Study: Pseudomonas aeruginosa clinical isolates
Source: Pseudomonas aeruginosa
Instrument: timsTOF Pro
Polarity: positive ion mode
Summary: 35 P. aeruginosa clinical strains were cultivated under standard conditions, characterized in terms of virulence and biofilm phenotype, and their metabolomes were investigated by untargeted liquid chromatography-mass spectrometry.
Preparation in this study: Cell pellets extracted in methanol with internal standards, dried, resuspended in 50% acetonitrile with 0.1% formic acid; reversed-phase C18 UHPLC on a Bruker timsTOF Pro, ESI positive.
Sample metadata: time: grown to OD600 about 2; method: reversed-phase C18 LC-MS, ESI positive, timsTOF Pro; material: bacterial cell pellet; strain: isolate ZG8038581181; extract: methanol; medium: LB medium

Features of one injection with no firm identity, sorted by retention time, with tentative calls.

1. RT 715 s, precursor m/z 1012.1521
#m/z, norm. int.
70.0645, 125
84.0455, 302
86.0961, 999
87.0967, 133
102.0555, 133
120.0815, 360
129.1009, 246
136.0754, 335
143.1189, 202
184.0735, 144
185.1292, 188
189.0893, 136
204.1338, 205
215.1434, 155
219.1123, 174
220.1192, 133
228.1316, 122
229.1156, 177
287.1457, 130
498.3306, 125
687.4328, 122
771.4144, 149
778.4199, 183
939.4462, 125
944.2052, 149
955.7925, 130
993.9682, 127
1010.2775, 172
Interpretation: Low-mass fragments fit 120.0815 C8H10N+, 102.0555 C4H8NO2+, 86.0961 C5H12N+, 70.0645 C4H8N+. Commonly read as 120.0815 (phenylalanine immonium), though other structures fit. No confident formula. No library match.

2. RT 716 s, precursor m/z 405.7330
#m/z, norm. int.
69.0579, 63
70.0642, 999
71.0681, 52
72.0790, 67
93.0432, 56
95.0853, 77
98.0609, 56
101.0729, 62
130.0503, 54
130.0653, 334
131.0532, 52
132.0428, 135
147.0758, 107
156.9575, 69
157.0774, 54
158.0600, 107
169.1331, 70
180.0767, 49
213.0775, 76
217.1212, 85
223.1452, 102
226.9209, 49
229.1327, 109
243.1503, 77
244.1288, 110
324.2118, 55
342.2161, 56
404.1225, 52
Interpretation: Low-mass fragments fit 130.0653 C9H8N+, 130.0503 C5H8NO3+, 95.0853 C7H11+. Commonly read as 130.0653 (indole methylene), though other structures fit. No confident formula. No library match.

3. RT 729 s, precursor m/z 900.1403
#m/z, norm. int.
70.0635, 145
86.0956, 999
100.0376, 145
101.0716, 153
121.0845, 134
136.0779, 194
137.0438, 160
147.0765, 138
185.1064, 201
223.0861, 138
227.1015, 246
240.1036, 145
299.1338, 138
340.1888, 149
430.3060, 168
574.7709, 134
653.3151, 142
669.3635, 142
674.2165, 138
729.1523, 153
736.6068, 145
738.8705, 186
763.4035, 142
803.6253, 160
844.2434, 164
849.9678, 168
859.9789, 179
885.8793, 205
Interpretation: Low-mass fragments fit 147.0765 C5H11N2O3+, 101.0716 C4H9N2O+. No confident formula. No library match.

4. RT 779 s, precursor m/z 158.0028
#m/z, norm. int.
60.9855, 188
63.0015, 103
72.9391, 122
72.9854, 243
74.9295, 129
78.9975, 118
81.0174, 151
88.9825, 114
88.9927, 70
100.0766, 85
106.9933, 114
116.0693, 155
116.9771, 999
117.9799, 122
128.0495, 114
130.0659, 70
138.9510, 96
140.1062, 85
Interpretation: No confident formula. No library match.

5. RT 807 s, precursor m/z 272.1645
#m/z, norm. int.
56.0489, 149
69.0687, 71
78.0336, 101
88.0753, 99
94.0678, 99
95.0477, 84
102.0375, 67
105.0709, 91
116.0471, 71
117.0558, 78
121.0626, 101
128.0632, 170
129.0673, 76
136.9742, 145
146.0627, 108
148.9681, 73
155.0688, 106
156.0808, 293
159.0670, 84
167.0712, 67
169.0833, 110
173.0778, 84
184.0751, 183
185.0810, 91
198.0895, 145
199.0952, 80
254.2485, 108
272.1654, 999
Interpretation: Low-mass fragments fit 156.0808 C11H10N+, 88.0753 C4H10NO+, 78.0336 C5H4N+, 56.0489 C3H6N+. No confident formula. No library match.

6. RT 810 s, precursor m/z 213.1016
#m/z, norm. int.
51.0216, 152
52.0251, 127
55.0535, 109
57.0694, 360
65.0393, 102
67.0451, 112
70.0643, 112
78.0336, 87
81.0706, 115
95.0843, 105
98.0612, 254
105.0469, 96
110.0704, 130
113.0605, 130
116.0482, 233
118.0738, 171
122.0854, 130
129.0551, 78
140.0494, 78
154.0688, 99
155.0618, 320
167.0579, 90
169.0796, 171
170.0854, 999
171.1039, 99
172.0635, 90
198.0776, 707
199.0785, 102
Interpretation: Best ion formula, uncertain: C13H13N2O+.

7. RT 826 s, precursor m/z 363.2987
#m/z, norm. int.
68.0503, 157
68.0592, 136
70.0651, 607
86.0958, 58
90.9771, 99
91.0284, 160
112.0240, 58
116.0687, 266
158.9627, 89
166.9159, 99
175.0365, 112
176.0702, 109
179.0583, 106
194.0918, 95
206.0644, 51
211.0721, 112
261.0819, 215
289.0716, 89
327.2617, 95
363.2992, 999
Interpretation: The ion is C20H40N2NaO2+. Another ion of the same compound would help confirm this.

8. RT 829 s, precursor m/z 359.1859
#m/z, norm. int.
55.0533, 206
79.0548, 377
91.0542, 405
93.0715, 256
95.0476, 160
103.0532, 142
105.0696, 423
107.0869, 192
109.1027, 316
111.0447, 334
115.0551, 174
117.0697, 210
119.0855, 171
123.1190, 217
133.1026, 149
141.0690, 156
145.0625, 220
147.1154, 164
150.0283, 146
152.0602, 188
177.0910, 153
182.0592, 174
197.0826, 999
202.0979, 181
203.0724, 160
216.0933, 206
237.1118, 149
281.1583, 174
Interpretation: Best ion formula, uncertain: C21H27O5+.

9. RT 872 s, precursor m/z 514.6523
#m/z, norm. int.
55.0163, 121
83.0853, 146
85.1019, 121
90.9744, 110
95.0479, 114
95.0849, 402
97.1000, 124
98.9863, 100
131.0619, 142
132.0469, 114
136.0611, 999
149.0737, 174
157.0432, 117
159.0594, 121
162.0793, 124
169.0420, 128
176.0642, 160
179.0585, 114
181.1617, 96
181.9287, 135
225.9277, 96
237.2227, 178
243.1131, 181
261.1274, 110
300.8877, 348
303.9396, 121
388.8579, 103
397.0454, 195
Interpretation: Low-mass fragments fit 95.0849 C7H11+, 85.1019 C6H13+, 83.0853 C6H11+. No confident formula. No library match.

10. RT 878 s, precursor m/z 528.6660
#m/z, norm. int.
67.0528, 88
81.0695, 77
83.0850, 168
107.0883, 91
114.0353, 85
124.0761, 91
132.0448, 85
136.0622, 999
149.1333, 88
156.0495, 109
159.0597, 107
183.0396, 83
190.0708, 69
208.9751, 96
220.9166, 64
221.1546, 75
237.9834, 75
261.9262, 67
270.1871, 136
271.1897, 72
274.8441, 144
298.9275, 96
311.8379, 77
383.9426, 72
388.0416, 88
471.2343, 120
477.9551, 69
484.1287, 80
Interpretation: Low-mass fragments fit 124.0761 C7H10NO+, 83.0850 C6H11+, 81.0695 C6H9+. No confident formula. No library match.

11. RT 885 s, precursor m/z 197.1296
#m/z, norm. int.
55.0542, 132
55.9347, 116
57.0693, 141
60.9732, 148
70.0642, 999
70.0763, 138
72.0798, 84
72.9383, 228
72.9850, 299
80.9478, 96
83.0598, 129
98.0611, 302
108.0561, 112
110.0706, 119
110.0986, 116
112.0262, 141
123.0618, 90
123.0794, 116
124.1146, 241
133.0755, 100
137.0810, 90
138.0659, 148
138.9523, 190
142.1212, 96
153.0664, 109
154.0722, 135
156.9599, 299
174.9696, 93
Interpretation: Low-mass fragments fit 153.0664 C7H9N2O2+, 83.0598 C4H7N2+, 57.0693 C4H9+, 55.0542 C4H7+. No confident formula. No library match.

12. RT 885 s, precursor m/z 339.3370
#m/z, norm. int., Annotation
57.0683, 89, 
58.0635, 109, 
67.0552, 91, C5H7+
69.0687, 91, 
79.0533, 59, 
83.0857, 79, C6H11+
86.0961, 999, C5H12N+
93.0686, 113, 
103.1228, 148, C5H15N2+
142.9421, 96, 
157.9641, 59, 
164.1510, 94, 
174.9218, 69, 
196.9782, 113, 
322.3271, 101, 
323.3203, 37, 
339.3365, 432, C21H43N2O+ precursor
Interpretation: Best ion formula, uncertain: C21H43N2O+. Confidence 0.79.

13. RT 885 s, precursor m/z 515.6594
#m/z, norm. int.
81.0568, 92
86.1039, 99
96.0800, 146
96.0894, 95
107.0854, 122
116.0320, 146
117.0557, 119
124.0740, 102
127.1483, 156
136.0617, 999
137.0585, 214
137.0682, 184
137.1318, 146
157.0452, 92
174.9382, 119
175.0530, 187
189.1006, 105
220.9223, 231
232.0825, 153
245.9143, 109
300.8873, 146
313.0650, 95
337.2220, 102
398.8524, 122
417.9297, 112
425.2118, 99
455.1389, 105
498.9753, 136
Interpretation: Low-mass fragments fit 136.0617 C5H6N5+, 127.1483 C9H19+, 107.0854 C8H11+. Commonly read as 136.0617 (protonated adenine), though other structures fit. No confident formula. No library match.

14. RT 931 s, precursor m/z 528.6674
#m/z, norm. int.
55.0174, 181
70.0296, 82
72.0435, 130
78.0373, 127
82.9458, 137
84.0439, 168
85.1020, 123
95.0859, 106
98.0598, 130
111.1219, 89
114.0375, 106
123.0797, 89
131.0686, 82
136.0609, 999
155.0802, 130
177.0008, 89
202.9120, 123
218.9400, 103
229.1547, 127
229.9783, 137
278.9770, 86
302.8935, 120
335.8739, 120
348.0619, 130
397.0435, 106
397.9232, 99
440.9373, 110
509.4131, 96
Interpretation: Low-mass fragments fit 95.0859 C7H11+, 84.0439 C4H6NO+, 55.0174 C3H3O+. Commonly read as 84.0439 (glutamate or glutamine fragment), though other structures fit. No confident formula. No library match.

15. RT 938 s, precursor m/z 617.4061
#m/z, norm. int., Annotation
82.9495, 69, 
97.0659, 66, 
286.2139, 56, C17H29NNaO+
318.2104, 54, 
319.2261, 66, 
320.1978, 999, C20H27NNaO+
321.1681, 83, 
321.2012, 472, 
321.2499, 39, 
322.2076, 112, 
367.7790, 56, 
475.7375, 56, 
496.2141, 27, 
501.1440, 58, 
615.3792, 35, 
Interpretation: Tentatively CCCCCCCCC=CCc1cc(=O)c2ccccc2[nH]1 or a related isomer (C20H27NO, [2M+Na]+). Another ion of the same compound would help confirm this. Confidence 0.60.

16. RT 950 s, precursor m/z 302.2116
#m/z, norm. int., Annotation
57.0690, 24, C4H9+
58.9934, 24, 
69.0684, 19, 
81.0683, 19, 
92.0567, 19, 
97.1013, 23, C7H13+
105.0454, 28, 
116.0505, 84, C8H6N+ loss of C11H22O2
125.9859, 18, 
128.0507, 22, 
130.0649, 118, C9H8N+ loss of C10H20O2
131.0690, 31, 
144.0440, 16, C9H6NO+ loss of C10H22O
145.0516, 49, C9H7NO+•
152.1222, 19, 
158.0599, 70, C10H8NO+ loss of C9H20O
159.0673, 368, C10H9NO+•
160.0708, 20, 
161.0802, 21, 
162.0542, 31, C9H8NO2+ loss of C10H20
172.0768, 84, C11H10NO+ loss of C8H18O
184.0768, 65, 
186.0925, 115, 
187.0953, 33, 
200.1073, 19, C13H14NO+ loss of C6H14O
233.1098, 17, 
284.2009, 25, C19H26NO+ loss of H2O
302.2124, 999, C19H28NO2+ precursor
Interpretation: Likely formula C19H27NO2 ([M+H]+, ion C19H28NO2+). A better scan would help confirm this. Confidence 0.74.
Ranked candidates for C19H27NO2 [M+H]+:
2-(10-hydroxydecyl)-1H-quinolin-4-one, O=c1cc(CCCCCCCCCCO)[nH]c2ccccc12: 27%
3-decyl-4-hydroxy-1H-quinolin-2-one, CCCCCCCCCCc1c(O)c2ccccc2[nH]c1=O: 4%
not listed: 69%

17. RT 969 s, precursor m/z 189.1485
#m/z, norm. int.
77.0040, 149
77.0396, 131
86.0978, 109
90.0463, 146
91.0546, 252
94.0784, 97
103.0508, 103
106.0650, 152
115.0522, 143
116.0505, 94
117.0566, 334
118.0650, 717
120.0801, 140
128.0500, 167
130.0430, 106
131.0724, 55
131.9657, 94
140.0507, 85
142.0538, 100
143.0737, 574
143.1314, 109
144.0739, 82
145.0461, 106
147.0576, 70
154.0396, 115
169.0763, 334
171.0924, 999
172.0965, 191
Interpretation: No confident formula. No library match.

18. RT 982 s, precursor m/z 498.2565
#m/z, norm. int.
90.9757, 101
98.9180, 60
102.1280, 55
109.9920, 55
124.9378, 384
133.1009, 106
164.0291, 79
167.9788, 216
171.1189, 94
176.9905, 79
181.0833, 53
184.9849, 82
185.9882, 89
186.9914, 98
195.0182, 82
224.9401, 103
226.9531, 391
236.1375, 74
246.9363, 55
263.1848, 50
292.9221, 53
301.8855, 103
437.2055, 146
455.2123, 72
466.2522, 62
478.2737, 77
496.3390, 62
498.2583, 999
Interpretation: Low-mass fragments fit 133.1009 C10H13+, 102.1280 C6H16N+. No confident formula. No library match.

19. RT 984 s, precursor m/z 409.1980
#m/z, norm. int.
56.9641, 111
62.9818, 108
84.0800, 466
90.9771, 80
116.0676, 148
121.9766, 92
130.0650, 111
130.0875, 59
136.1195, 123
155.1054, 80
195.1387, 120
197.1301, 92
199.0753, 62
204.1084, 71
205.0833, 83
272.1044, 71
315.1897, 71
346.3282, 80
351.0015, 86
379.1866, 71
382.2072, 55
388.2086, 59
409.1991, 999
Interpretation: Mass differences fit CH2O to 379.1866. Low-mass fragments fit 130.0650 C9H8N+. Commonly read as 130.0650 (indole methylene), though other structures fit. No confident formula. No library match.
